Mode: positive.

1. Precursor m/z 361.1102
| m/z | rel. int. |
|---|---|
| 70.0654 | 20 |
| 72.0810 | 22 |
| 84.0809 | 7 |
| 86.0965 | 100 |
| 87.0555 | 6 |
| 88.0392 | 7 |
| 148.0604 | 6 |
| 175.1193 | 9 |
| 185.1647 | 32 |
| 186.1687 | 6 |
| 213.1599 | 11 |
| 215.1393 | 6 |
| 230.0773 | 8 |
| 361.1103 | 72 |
Small ions: 88.0392 C3H6NO2+, 87.0555 C3H7N2O+, 86.0965 C5H12N+, 84.0809 C5H10N+, 72.0810 C4H10N+, 70.0654 C4H8N+. No confident formula. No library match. Retention 41 s.

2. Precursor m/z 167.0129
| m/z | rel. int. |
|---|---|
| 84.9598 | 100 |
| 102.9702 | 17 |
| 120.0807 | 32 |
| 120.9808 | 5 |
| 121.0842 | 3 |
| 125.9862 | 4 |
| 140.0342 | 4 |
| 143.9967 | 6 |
Probably not a sample metabolite as such: calcium adduct ion, CaC5H7N2O2+. Confidence 0.86. Retention 54 s.

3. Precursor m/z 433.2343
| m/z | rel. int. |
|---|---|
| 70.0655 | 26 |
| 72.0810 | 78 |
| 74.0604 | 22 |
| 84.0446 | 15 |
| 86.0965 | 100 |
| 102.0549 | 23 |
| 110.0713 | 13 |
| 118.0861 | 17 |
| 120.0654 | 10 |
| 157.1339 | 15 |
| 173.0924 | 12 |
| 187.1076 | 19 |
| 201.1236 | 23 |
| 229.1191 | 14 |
Tentative composition C20H37N2O6S+. The call may need more than this one scan. Confidence 0.58. Retention 50 s.
Assigned peaks: 70.0655 = C4H8N+; 72.0810 = C4H10N+; 74.0604 = C3H8NO+; 84.0446 = C4H6NO+; 86.0965 = C5H12N+; 102.0549 = C4H8NO2+; 118.0861 = C5H12NO2+; 157.1339 = C8H17N2O+; 173.0924 = C7H13N2O3+; 187.1076 = C8H15N2O3+; 201.1236 = C9H17N2O3+; 229.1191 = C10H17N2O4+

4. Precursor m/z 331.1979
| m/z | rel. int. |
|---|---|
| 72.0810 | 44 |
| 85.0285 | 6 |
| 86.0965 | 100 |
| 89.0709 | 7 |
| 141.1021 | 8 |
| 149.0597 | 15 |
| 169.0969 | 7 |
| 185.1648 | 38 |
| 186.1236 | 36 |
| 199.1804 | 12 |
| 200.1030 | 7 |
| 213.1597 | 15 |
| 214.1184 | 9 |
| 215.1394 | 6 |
Tentatively Asn-Val-Val, CC(C)C(NC(=O)C(NC(=O)C(N)CC(N)=O)C(C)C)C(=O)O or a related isomer (C14H26N4O5, [M+H]+). Confidence 0.52. Retention 49 s.
Assigned peaks: 72.0810 = C4H10N+; 85.0285 = C4H5O2+; 86.0965 = C5H12N+; 89.0709 = C3H9N2O+; 141.1021 = C7H13N2O+; 149.0597 = C9H9O2+; 169.0969 = C8H13N2O2+; 185.1648 = C10H21N2O+; 186.1236 = C8H16N3O2+; 199.1804 = C11H23N2O+; 200.1030 = C8H14N3O3+; 213.1597 = C11H21N2O2+; 214.1184 = C9H16N3O3+; 215.1394 = C10H19N2O3+
Structure candidates for C14H26N4O5 [M+H]+, most likely first: 0.37 Asn-Val-Val, CC(C)C(NC(=O)C(NC(=O)C(N)CC(N)=O)C(C)C)C(=O)O; 0.63 none of these

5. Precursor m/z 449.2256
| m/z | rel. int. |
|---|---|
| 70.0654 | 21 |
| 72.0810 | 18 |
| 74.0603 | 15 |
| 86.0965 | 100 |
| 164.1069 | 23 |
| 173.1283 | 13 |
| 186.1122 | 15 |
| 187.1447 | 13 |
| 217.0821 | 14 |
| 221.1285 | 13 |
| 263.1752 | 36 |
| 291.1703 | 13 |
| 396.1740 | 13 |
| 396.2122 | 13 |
Tentative composition C18H33N4O9+. Confidence 0.59. Retention 42 s.
Assigned peaks: 70.0654 = C4H8N+; 72.0810 = C4H10N+; 74.0603 = C3H8NO+; 86.0965 = C5H12N+; 164.1069 = C10H14NO+; 173.1283 = C8H17N2O2+; 186.1122 = C9H16NO3+; 187.1447 = C9H19N2O2+; 217.0821 = C8H13N2O5+; 221.1285 = C12H17N2O2+; 263.1752 = C15H23N2O2+; 291.1703 = C16H23N2O3+; 396.1740 = C18H26N3O7+

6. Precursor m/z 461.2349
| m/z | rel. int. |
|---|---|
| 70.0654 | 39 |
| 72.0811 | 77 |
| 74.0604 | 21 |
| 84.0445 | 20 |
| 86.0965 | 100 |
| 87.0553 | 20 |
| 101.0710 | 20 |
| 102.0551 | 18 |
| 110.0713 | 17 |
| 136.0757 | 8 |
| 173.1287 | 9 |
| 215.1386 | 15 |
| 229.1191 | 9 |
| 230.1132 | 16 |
Small ions: 102.0551 C4H8NO2+, 101.0710 C4H9N2O+, 87.0553 C3H7N2O+, 86.0965 C5H12N+, 84.0445 C4H6NO+, 74.0604 C3H8NO+, 72.0811 C4H10N+, 70.0654 C4H8N+. No confident formula. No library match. Retention 49 s.

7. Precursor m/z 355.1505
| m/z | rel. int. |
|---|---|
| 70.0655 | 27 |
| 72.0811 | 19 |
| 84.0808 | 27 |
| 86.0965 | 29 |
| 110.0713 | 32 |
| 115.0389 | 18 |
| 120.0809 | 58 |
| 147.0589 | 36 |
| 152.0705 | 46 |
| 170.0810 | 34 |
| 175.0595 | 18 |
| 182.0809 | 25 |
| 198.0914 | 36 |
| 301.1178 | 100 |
Tentative composition C16H23N2O7+. This scan alone may not settle the call. Confidence 0.74. Retention 49 s.
Assigned peaks: 70.0655 = C4H8N+; 72.0811 = C4H10N+; 84.0808 = C5H10N+; 86.0965 = C5H12N+; 115.0389 = C5H7O3+; 152.0705 = C8H10NO2+; 170.0810 = C8H12NO3+; 175.0595 = C7H11O5+; 182.0809 = C9H12NO3+; 198.0914 = C13H12NO+; 301.1178 = C16H17N2O4+

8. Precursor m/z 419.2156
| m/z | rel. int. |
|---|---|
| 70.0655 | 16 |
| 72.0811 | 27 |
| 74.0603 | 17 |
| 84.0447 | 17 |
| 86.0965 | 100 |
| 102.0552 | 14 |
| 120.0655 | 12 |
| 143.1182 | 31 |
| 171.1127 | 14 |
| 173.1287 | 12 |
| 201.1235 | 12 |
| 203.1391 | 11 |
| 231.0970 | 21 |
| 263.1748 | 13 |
Ion C17H31N4O8+, likely [M+H]+ of C17H30N4O8; structure open. This scan alone may not settle the call. Confidence 0.76. Retention 54 s.
Assigned peaks: 70.0655 = C4H8N+; 72.0811 = C4H10N+; 74.0603 = C3H8NO+; 84.0447 = C4H6NO+; 86.0965 = C5H12N+; 102.0552 = C4H8NO2+; 143.1182 = C7H15N2O+; 171.1127 = C8H15N2O2+; 173.1287 = C8H17N2O2+; 201.1235 = C9H17N2O3+; 203.1391 = C9H19N2O3+; 231.0970 = C9H15N2O5+; 263.1748 = C15H23N2O2+

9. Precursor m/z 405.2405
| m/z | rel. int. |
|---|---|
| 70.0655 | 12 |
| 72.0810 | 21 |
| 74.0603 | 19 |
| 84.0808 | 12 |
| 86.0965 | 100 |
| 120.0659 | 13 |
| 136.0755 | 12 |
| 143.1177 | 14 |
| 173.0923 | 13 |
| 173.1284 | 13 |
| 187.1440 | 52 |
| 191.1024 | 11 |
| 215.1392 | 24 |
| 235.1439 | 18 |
Small ions: 86.0965 C5H12N+, 84.0808 C5H10N+, 74.0603 C3H8NO+, 72.0810 C4H10N+, 70.0655 C4H8N+. No confident formula. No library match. Retention 46 s.

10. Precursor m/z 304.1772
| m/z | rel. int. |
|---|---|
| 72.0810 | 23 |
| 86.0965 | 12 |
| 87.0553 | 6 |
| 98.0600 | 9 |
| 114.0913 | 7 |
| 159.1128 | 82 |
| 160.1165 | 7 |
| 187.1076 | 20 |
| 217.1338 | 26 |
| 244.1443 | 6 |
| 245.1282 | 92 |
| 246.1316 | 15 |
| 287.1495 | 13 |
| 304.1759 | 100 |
[M+H]+ of C15H21N5O2; probably N=C(N)NCCCC1NC(=O)C(Cc2ccccc2)NC1=O or a near isomer. Confidence 0.73. Retention 51 s.
Assigned peaks: 72.0810 = C4H10N+; 86.0965 = C5H12N+; 87.0553 = C3H7N2O+; 98.0600 = C5H8NO+; 114.0913 = C6H12NO+; 159.1128 = C7H15N2O2+; 217.1338 = C13H17N2O+; 244.1443 = C14H18N3O+; 245.1282 = C14H17N2O2+; 287.1495 = C15H19N4O2+; 304.1759 = C15H22N5O2+ (precursor)
Structure candidates for C15H21N5O2 [M+H]+, most likely first: 0.73 N=C(N)NCCCC1NC(=O)C(Cc2ccccc2)NC1=O; 0.27 none of these

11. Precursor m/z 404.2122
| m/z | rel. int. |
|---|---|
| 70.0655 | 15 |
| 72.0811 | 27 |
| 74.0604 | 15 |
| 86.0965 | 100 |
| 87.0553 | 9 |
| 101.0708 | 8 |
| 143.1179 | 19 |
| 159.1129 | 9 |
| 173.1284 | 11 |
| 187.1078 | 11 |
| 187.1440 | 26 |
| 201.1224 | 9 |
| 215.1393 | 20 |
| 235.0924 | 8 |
Small ions: 101.0708 C4H9N2O+, 87.0553 C3H7N2O+, 86.0965 C5H12N+, 74.0604 C3H8NO+, 72.0811 C4H10N+, 70.0655 C4H8N+. No confident formula. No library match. Retention 41 s.

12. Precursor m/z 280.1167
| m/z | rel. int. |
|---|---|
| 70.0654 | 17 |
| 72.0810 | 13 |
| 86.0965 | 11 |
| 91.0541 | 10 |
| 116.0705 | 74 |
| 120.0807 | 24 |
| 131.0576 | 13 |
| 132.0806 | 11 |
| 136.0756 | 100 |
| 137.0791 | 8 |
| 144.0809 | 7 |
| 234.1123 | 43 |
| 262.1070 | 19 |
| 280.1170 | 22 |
Composition C14H18NO5+; not identified further. Likely class: Carboxylic acids and derivatives. This scan alone may not settle the call. Confidence 0.92. Retention 45 s.
Assigned peaks: 70.0654 = C4H8N+; 72.0810 = C4H10N+; 86.0965 = C5H12N+; 91.0541 = C7H7+; 116.0705 = C5H10NO2+; 132.0806 = C9H10N+; 136.0756 = C8H10NO+; 144.0809 = C10H10N+; 234.1123 = C13H16NO3+; 262.1070 = C14H16NO4+; 280.1170 = C14H18NO5+ (precursor)

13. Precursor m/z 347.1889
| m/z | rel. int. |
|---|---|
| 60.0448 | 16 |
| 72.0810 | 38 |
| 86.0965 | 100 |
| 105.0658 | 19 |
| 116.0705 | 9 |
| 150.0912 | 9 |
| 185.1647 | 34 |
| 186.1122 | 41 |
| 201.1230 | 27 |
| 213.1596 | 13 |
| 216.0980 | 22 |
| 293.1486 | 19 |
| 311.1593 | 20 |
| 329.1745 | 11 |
Small ions: 116.0705 C5H10NO2+, 105.0658 C3H9N2O2+, 86.0965 C5H12N+, 72.0810 C4H10N+, 60.0448 C2H6NO+. No confident formula. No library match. Retention 40 s.

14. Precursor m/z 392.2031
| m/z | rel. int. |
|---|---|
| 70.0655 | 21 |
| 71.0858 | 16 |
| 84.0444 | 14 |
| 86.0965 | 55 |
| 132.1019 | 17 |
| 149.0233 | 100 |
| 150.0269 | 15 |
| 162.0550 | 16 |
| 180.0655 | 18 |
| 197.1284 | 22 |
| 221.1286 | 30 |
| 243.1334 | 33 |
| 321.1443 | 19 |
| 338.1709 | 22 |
Tentative composition C16H30N3O8+. This ion alone may not settle the call. Confidence 0.83. Retention 43 s.
Assigned peaks: 70.0655 = C4H8N+; 71.0858 = C5H11+; 84.0444 = C4H6NO+; 86.0965 = C5H12N+; 132.1019 = C6H14NO2+; 149.0233 = C8H5O3+; 162.0550 = C9H8NO2+; 180.0655 = C9H10NO3+; 197.1284 = C10H17N2O2+; 243.1334 = C11H19N2O4+; 321.1443 = C16H21N2O5+; 338.1709 = C16H24N3O5+

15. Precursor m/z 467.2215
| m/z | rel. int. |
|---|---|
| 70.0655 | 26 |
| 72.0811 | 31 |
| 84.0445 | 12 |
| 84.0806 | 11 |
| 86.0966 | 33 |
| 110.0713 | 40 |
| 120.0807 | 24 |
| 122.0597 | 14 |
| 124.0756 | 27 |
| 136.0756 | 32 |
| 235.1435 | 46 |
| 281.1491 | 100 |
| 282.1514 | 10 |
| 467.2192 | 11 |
Small ions: 86.0966 C5H12N+, 84.0806 C5H10N+, 84.0445 C4H6NO+, 72.0811 C4H10N+, 70.0655 C4H8N+. No confident formula. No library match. Retention 48 s.

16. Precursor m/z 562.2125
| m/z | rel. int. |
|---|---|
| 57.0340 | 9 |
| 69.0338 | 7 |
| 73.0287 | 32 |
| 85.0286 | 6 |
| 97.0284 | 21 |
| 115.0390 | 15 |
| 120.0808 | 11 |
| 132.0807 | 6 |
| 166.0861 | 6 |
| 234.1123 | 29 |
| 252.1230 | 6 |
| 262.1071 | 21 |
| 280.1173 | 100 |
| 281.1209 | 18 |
Tentative composition C24H36NO14+. Confidence 0.74. Retention 42 s.
Assigned peaks: 57.0340 = C3H5O+; 69.0338 = C4H5O+; 73.0287 = C3H5O2+; 85.0286 = C4H5O2+; 97.0284 = C5H5O2+; 115.0390 = C5H7O3+; 132.0807 = C9H10N+; 166.0861 = C9H12NO2+; 234.1123 = C13H16NO3+; 252.1230 = C13H18NO4+; 262.1071 = C14H16NO4+; 280.1173 = C14H18NO5+

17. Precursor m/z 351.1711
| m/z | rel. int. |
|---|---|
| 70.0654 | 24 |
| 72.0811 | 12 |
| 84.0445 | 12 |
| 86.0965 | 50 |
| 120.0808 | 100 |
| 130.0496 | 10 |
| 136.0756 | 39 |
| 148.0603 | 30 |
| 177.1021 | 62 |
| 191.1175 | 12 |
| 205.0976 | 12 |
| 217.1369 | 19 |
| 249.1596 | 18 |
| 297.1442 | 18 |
Small ions: 130.0496 C5H8NO3+, 86.0965 C5H12N+, 84.0445 C4H6NO+, 72.0811 C4H10N+, 70.0654 C4H8N+. Tentative formulas, best first: C21H23N2O3+ (score 0.28, explains 78%). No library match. Retention 54 s.

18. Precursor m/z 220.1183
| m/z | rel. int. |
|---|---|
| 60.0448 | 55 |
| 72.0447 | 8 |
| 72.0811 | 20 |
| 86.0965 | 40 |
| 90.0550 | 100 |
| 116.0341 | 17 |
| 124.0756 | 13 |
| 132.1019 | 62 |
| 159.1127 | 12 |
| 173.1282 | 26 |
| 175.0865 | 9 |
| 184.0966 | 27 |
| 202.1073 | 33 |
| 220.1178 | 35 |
[M+H]+ of C9H17NO5, probably pantothenic acid, CC(C)(CO)C(O)C(=O)NCCC(=O)O. Confidence 0.82. Retention 41 s.
Assigned peaks: 60.0448 = C2H6NO+; 72.0447 = C3H6NO+; 72.0811 = C4H10N+; 86.0965 = C5H12N+; 90.0550 = C3H8NO2+; 116.0341 = C4H6NO3+ from *C(=O)NCCC(=O)O; 124.0756 = C7H10NO+; 132.1019 = C6H14NO2+; 184.0966 = C9H14NO3+; 202.1073 = C9H16NO4+; 220.1178 = C9H18NO5+ (precursor)
Structure candidates for C9H17NO5 [M+H]+, most likely first: 0.82 pantothenic acid, CC(C)(CO)C(O)C(=O)NCCC(=O)O; 0.18 none of these

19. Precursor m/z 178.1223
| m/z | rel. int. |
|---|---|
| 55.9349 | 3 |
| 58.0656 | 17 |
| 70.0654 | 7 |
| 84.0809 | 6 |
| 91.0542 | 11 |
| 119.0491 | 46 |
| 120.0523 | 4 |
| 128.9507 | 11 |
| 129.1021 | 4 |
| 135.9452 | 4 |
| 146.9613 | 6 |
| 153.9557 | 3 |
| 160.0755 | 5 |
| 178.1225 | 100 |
[M]+ of C11H16NO, probably trimethyl(phenacyl)azanium, C[N+](C)(C)CC(=O)c1ccccc1. Confidence 0.74. Retention 41 s.
Assigned peaks: 58.0656 = C3H8N+ dimethyliminium; 70.0654 = C4H8N+; 84.0809 = C5H10N+; 91.0542 = C7H7+; 119.0491 = C8H7O+ from *CC(=O)c1ccccc1; 178.1225 = C11H16NO+ (precursor)
Structure candidates for C11H16NO [M]+, most likely first: 0.74 trimethyl(phenacyl)azanium, C[N+](C)(C)CC(=O)c1ccccc1; 0.26 none of these

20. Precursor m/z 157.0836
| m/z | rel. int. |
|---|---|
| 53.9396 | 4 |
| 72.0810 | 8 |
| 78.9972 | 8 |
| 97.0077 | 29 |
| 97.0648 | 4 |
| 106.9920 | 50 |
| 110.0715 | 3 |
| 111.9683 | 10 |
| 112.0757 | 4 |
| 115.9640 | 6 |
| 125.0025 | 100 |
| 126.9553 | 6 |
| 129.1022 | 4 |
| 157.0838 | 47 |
Tentative composition C6H14NaO3+. This scan alone may not settle the call. Much of the strong signal is not assigned to this ion. Retention 54 s.

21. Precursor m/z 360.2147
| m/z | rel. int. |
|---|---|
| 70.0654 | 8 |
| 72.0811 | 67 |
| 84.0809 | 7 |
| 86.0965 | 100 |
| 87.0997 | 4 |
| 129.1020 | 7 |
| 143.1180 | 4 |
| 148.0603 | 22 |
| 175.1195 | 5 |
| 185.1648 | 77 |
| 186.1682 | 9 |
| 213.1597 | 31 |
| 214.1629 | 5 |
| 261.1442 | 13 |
Tentatively Leu-Val-Glu, CC(C)CC(N)C(=O)NC(C(=O)NC(CCC(=O)O)C(=O)O)C(C)C or a related isomer (C16H29N3O6, [M+H]+). Likely class: Polypeptides. Confidence 0.51. Retention 48 s.
Assigned peaks: 70.0654 = C4H8N+; 72.0811 = C4H10N+; 84.0809 = C5H10N+; 86.0965 = C5H12N+; 129.1020 = C6H13N2O+; 143.1180 = C7H15N2O+; 148.0603 = C5H10NO4+; 185.1648 = C10H21N2O+; 213.1597 = C11H21N2O2+; 261.1442 = C11H21N2O5+
Structure candidates for C16H29N3O6 [M+H]+, most likely first: 0.08 Leu-Val-Glu, CC(C)CC(N)C(=O)NC(C(=O)NC(CCC(=O)O)C(=O)O)C(C)C; 0.06 Val-Leu-Glu, CC(C)CC(NC(=O)C(N)C(C)C)C(=O)NC(CCC(=O)O)C(=O)O; 0.86 none of these

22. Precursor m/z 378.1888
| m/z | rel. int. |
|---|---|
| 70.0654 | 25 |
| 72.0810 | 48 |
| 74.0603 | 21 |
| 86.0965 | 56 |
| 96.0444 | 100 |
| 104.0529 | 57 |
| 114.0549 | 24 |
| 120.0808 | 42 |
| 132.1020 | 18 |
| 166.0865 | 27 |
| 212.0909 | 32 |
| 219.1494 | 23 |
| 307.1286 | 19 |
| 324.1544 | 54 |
Small ions: 114.0549 C5H8NO2+, 86.0965 C5H12N+, 74.0603 C3H8NO+, 72.0810 C4H10N+, 70.0654 C4H8N+. No confident formula. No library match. Retention 51 s.

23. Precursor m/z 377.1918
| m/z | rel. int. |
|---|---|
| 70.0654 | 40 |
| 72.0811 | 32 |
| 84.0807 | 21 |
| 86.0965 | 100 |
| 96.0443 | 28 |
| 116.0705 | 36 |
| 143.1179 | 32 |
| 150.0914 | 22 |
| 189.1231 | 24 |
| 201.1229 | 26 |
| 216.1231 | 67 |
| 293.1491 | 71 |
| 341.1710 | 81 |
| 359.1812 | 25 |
Tentative composition C16H29N2O8+. Confidence 0.50. Retention 40 s.
Assigned peaks: 70.0654 = C4H8N+; 72.0811 = C4H10N+; 84.0807 = C5H10N+; 86.0965 = C5H12N+; 96.0443 = C5H6NO+; 116.0705 = C5H10NO2+; 143.1179 = C7H15N2O+; 150.0914 = C9H12NO+; 189.1231 = C8H17N2O3+; 201.1229 = C9H17N2O3+; 216.1231 = C10H18NO4+; 293.1491 = C15H21N2O4+; 341.1710 = C16H25N2O6+; 359.1812 = C16H27N2O7+

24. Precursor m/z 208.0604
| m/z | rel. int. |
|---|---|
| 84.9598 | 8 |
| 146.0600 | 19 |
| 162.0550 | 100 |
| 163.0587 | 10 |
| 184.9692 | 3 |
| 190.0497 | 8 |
Ion C10H10NO4+, likely [M+H]+ of C10H9NO4; structure open. Confidence 0.89. Retention 48 s.
Assigned peaks: 146.0600 = C9H8NO+; 162.0550 = C9H8NO2+; 190.0497 = C10H8NO3+

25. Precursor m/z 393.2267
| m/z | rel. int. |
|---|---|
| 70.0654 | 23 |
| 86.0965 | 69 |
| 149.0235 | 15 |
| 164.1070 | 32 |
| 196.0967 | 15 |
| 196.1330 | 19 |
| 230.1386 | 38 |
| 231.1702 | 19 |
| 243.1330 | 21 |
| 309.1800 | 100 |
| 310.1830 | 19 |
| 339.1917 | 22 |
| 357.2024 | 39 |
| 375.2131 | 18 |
Small ions: 86.0965 C5H12N+, 70.0654 C4H8N+. No confident formula. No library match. Retention 46 s.

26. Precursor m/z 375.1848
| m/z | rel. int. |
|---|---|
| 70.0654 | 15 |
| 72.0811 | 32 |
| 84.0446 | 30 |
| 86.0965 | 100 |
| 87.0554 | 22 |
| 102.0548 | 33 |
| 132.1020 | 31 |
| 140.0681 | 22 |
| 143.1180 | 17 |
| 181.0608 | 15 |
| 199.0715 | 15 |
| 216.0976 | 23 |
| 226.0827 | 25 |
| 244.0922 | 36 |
Tentatively Asn-Glu-Ile, CCC(C)C(NC(=O)C(CCC(=O)O)NC(=O)C(N)CC(N)=O)C(=O)O or a related isomer (C15H26N4O7, [M+H]+). Confidence 0.52. Retention 53 s.
Assigned peaks: 70.0654 = C4H8N+; 72.0811 = C4H10N+; 84.0446 = C4H6NO+; 86.0965 = C5H12N+; 87.0554 = C3H7N2O+; 102.0548 = C4H8NO2+; 132.1020 = C6H14NO2+; 143.1180 = C7H15N2O+; 181.0608 = C8H9N2O3+; 199.0715 = C8H11N2O4+; 216.0976 = C8H14N3O4+; 226.0827 = C9H12N3O4+; 244.0922 = C9H14N3O5+
Structure candidates for C15H26N4O7 [M+H]+, most likely first: 0.34 Asn-Glu-Ile, CCC(C)C(NC(=O)C(CCC(=O)O)NC(=O)C(N)CC(N)=O)C(=O)O; 0.03 Asn-Glu-Leu, CC(C)CC(NC(=O)C(CCC(=O)O)NC(=O)C(N)CC(N)=O)C(=O)O; 0.63 none of these

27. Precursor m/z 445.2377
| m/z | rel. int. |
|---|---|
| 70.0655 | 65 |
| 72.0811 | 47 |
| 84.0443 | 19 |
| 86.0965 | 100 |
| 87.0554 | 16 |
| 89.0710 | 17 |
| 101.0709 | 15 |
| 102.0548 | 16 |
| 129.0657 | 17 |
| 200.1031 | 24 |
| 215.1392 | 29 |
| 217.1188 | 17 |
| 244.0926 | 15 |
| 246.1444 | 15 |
Tentative composition C18H33N6O7+. This scan alone may not settle the call. Confidence 0.59. Retention 46 s.
Assigned peaks: 70.0655 = C4H8N+; 72.0811 = C4H10N+; 84.0443 = C4H6NO+; 86.0965 = C5H12N+; 87.0554 = C3H7N2O+; 89.0710 = C3H9N2O+; 101.0709 = C4H9N2O+; 102.0548 = C4H8NO2+; 129.0657 = C5H9N2O2+; 200.1031 = C8H14N3O3+; 215.1392 = C10H19N2O3+; 244.0926 = C9H14N3O5+; 246.1444 = C10H20N3O4+

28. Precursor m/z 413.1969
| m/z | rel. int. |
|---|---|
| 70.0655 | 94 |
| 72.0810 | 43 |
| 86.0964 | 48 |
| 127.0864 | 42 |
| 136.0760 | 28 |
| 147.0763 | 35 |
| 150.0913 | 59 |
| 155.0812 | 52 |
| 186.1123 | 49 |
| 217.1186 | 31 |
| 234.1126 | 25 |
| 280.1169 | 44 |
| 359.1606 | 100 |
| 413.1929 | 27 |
Small ions: 147.0763 C5H11N2O3+, 136.0760 C8H10NO+, 86.0964 C5H12N+, 72.0810 C4H10N+, 70.0655 C4H8N+. No confident formula. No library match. Retention 44 s.

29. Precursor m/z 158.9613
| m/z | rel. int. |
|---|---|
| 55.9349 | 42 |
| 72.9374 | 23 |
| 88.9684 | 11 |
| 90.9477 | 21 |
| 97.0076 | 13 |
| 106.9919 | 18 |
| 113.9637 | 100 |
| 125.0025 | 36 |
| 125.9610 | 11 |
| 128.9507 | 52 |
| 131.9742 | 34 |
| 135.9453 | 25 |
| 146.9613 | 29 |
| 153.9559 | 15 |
Likely inorganic or metal-containing ion. Confidence 0.80. Retention 48 s.

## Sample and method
Organism or sample type: Mus musculus
Mass spectrometer: Q Exactive
Preparation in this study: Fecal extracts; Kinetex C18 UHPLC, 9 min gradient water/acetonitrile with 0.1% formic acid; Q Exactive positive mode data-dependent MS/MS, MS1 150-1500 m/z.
Strain: C57BL/6N
Material: feces
Method: C18 UHPLC, Q Exactive, positive mode
Data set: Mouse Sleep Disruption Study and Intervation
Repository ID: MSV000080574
